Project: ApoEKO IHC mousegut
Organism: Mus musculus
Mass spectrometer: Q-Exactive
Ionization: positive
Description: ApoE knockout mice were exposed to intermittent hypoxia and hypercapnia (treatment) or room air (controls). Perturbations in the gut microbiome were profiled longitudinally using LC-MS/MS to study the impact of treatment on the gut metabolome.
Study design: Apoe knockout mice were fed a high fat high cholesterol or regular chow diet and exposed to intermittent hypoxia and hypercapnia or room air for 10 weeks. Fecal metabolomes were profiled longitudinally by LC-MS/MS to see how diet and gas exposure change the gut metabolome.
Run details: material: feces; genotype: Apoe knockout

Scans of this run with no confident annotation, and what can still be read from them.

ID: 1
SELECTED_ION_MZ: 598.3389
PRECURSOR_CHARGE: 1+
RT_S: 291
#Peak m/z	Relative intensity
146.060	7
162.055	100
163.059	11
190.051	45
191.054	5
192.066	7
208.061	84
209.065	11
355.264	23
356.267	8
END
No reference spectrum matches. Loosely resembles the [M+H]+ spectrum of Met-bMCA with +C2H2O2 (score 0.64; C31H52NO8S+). Formula: undetermined.

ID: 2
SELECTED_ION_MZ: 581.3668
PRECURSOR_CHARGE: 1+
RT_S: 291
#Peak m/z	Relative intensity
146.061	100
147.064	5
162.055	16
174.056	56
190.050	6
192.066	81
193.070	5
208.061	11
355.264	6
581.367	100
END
The ion is C30H54NaO9+. This ion alone may not settle the call. Much of the strong signal is not assigned to this ion.

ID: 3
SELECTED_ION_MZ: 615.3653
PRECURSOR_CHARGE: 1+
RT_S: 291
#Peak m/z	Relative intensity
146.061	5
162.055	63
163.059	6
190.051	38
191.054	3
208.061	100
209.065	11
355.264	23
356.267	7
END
Best ion formula, uncertain: C34H51N2O8+. Likely class: Steroids and steroid derivatives.
Peak formulas, by exact mass: m/z 146.061 C9H8NO+; m/z 162.055 C9H8NO2+; m/z 190.051 C10H8NO3+; m/z 208.061 C10H10NO4+; m/z 355.264 C24H35O2+

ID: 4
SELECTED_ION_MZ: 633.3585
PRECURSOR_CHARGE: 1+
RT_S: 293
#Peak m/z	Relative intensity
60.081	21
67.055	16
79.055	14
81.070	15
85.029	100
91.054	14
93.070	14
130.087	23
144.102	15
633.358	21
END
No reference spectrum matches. Candidate ion formulas, none certain: C34H53N2O7S+, score 0.16. Fragments with one fitting formula: 144.102 C7H14NO2+, 130.087 C6H12NO2+, 93.070 C7H9+, 91.054 C7H7+, 85.029 C4H5O2+, 81.070 C6H9+, 79.055 C6H7+, 67.055 C5H7+, 60.081 C3H10N+.

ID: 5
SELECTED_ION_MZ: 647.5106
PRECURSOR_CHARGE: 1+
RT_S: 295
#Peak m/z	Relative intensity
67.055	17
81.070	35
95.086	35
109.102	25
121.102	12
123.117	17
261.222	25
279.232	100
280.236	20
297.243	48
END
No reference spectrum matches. Candidate ion formulas, none certain: C36H71O9+, score 0.85; C37H67N4O5+, score 0.09. The first would be C36H70O9 as [M+H]+. Assuming C36H71O9+: assigned ions: 297.243 C18H33O3+, 279.232 C18H31O2+, 261.222 C18H29O+, 123.117 C9H15+, 121.102 C9H13+, 109.102 C8H13+, 95.086 C7H11+, 81.070 C6H9+, 67.055 C5H7+.

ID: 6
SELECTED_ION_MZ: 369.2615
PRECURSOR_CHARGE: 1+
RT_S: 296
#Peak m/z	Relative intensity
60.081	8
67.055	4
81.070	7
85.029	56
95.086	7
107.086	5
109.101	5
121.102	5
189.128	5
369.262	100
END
Best ion formula, uncertain: C19H38NaO5+.
Peak formulas, by exact mass: m/z 67.055 C5H7+; m/z 81.070 C6H9+; m/z 85.029 C4H5O2+; m/z 95.086 C7H11+; m/z 107.086 C8H11+; m/z 109.101 C8H13+; m/z 121.102 C9H13+; m/z 189.128 C13H17O+ (C6H21NaO4 lost); m/z 369.262 precursor

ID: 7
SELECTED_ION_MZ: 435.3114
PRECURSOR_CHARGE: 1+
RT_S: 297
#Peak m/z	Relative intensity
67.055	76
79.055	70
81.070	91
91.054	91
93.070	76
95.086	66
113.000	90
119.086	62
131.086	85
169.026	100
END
C26H43O5+; most likely C26H42O5 as [M+H]+. No structure assigned.
Peak formulas, by exact mass: m/z 67.055 C5H7+; m/z 79.055 C6H7+; m/z 81.070 C6H9+; m/z 91.054 C7H7+; m/z 93.070 C7H9+; m/z 95.086 C7H11+; m/z 119.086 C9H11+; m/z 131.086 C10H11+

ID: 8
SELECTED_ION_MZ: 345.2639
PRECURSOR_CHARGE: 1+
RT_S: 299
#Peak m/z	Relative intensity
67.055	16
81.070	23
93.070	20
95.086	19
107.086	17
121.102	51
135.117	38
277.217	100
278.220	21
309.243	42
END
A weak lead: FA 18:1;O3 methyl ester, C19H36O5, [M+H]+.
Peak formulas, by exact mass: m/z 67.055 C5H7+; m/z 81.070 C6H9+; m/z 93.070 C7H9+; m/z 95.086 C7H11+; m/z 107.086 C8H11+; m/z 121.102 C9H13+; m/z 135.117 C10H15+; m/z 277.217 C18H29O2+ (CH8O3 lost); m/z 309.243 C19H33O3+ (2 H2O lost)

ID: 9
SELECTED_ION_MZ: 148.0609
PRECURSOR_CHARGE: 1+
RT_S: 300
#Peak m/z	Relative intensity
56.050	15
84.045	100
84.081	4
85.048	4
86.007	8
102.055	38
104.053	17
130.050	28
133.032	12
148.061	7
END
[M+H]+ of C5H9NO4; probably glutamic acid, NC(CCC(=O)O)C(=O)O or a near isomer.
Peak formulas, by exact mass: m/z 56.050 C3H6N+ (C2H4O4 lost); m/z 84.045 C4H6NO+ (CH2O2 + H2O lost); m/z 102.055 C4H8NO2+ (CH2O2 lost); m/z 130.050 C5H8NO3+ (H2O lost); m/z 148.061 precursor
Candidates for C5H9NO4 [M+H]+, with the chance of each: glutamic acid, NC(CCC(=O)O)C(=O)O, p=0.45; other, p=0.55

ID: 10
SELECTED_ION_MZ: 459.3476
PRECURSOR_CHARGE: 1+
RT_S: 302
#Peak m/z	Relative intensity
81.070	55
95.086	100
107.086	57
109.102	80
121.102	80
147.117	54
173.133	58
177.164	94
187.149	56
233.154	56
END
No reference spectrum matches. Formula: undetermined. Fragments with one fitting formula: 173.133 C13H17+, 147.117 C11H15+, 121.102 C9H13+, 109.102 C8H13+, 107.086 C8H11+, 95.086 C7H11+, 81.070 C6H9+.

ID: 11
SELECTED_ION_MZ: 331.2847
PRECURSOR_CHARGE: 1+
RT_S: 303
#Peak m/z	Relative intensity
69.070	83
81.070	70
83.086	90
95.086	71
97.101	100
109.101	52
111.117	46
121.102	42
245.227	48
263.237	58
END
[M+H]+ of C19H38O4; a weak lead is methyl 10,18-dihydroxyoctadecanoate, COC(=O)CCCCCCCCC(O)CCCCCCCCO or something close to it.
Peak formulas, by exact mass: m/z 69.070 C5H9+; m/z 81.070 C6H9+; m/z 83.086 C6H11+; m/z 95.086 C7H11+; m/z 97.101 C7H13+; m/z 109.101 C8H13+; m/z 111.117 C8H15+; m/z 121.102 C9H13+; m/z 245.227 C18H29+ (CH10O4 lost); m/z 263.237 C18H31O+ (CH8O3 lost)
Candidates for C19H38O4 [M+H]+, with the chance of each: methyl 9,18-dihydroxyoctadecanoate, COC(=O)CCCCCCCC(O)CCCCCCCCCO, p=0.18; methyl 10,18-dihydroxyoctadecanoate, COC(=O)CCCCCCCCC(O)CCCCCCCCO, p=0.16; methyl 9,10-dihydroxyoctadecanoate, CCCCCCCCC(O)C(O)CCCCCCCC(=O)OC, p=0.04; other, p=0.62

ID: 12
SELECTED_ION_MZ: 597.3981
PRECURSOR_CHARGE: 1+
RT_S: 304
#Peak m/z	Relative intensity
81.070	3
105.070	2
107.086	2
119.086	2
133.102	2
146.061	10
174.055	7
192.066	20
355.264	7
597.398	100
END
The ion is C31H58NaO9+. This ion alone may not settle the call.

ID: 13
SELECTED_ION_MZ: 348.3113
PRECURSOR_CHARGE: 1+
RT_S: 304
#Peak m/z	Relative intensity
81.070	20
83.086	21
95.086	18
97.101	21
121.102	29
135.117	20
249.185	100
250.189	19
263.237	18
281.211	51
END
Best ion formula, uncertain: C19H42NO4+.
Peak formulas, by exact mass: m/z 81.070 C6H9+; m/z 83.086 C6H11+; m/z 95.086 C7H11+; m/z 97.101 C7H13+; m/z 121.102 C9H13+; m/z 135.117 C10H15+; m/z 263.237 C18H31O+ (CH11NO3 lost)

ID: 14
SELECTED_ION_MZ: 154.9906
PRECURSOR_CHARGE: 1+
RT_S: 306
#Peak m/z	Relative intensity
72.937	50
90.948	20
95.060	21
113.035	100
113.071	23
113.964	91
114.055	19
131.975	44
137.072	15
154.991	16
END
Likely iron adduct ion: FeC4H7N2O+.

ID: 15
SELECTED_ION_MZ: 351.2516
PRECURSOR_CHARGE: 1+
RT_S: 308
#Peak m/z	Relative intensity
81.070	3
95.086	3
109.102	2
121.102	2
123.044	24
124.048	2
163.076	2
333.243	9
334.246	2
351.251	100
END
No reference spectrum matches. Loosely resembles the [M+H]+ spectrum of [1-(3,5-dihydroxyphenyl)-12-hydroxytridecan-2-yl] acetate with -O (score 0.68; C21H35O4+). Candidate ion formulas, none certain: C19H36NaO4+, score 0.26. Fragments with one fitting formula: 123.044 C7H7O2+, 121.102 C9H13+, 109.102 C8H13+, 95.086 C7H11+, 81.070 C6H9+.
